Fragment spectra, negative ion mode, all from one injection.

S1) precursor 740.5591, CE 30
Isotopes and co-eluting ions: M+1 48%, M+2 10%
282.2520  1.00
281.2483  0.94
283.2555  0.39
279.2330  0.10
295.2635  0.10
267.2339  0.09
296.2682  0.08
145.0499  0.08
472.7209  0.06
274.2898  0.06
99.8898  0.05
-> The ion is C42H79NO7P-. Class: Glycerophospholipids. Confidence 0.99. RT = 951 s.
Fragment ions: 145.0499: C6H9O4-; 279.2330: C18H31O2-; 281.2483: C18H33O2-; 295.2635: C19H35O2-

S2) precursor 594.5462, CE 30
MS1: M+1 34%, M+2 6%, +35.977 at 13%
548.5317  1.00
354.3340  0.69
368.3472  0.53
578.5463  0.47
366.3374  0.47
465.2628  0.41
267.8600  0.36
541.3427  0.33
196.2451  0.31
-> Best ion formula, uncertain: C37H72NO4-. A better scan would help confirm this. Much of the strong signal is not assigned to this ion. RT = 951 s

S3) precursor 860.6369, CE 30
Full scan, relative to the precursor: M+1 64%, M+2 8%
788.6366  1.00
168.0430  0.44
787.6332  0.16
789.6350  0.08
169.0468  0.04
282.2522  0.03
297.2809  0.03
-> Best ion formula, uncertain: C47H91NO10P-. RT = 951 s

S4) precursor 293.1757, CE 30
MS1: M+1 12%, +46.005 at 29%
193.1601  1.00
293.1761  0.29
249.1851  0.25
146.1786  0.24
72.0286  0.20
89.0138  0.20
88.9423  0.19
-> Best ion formula, uncertain: C17H25O4-. Confidence 0.66. RT = 951 s.
Fragment ions: 193.1601: C13H21O-; 249.1851: C16H25O2-; 293.1761: precursor

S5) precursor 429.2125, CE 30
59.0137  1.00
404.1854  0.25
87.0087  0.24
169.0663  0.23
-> Best ion formula, uncertain: C21H33O9-. Confidence 0.54. The spectrum may be mixed. RT = 951 s.
Fragment ions: 59.0137: C2H3O2-; 87.0087: C3H3O3-; 169.0663: C12H9O-

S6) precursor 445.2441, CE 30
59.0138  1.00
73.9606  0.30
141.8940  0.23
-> Best ion formula, uncertain: C22H37O9-. A better scan would help confirm this. Confidence 0.89. The spectrum may be mixed. RT = 951 s.
Fragment ions: 59.0138: C2H3O2-

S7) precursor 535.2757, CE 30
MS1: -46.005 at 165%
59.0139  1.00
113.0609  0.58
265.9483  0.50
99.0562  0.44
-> Best ion formula, uncertain: C25H43O12-. Another ion of the same compound would help confirm this. Confidence 0.75. RT = 951 s.
Fragment ions: 59.0139: C2H3O2-; 113.0609: C6H9O2-

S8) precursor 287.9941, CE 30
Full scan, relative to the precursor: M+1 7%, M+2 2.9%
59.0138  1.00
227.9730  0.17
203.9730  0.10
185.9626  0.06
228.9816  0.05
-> Mass differences fit C2H4O2 to 227.9730. Tentative formulas, best first: C8H8N3O5P2- 0.74; C6H11NO8PS- 0.24. Top candidate: [M-H]- of C8H9N3O5P2. Under C8H8N3O5P2-: assigned ions: 227.9730 C6H4N3O3P2-, 203.9730 C4H4N3O3P2-, 59.0138 C2H3O2-. RT = 952 s

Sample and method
Organism: Caenorhabditis elegans
Instrument: Thermo Orbitrap ID-X Tribrid
Study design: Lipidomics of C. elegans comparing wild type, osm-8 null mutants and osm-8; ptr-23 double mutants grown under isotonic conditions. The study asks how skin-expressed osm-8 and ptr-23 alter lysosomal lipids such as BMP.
Method: negative mode lipidomics, C18
Genotype: wild type
Material: whole worms (day 1 adults)
Medium: NGM plates with OP50, 51 mM NaCl
Time: day 1 adult
Project: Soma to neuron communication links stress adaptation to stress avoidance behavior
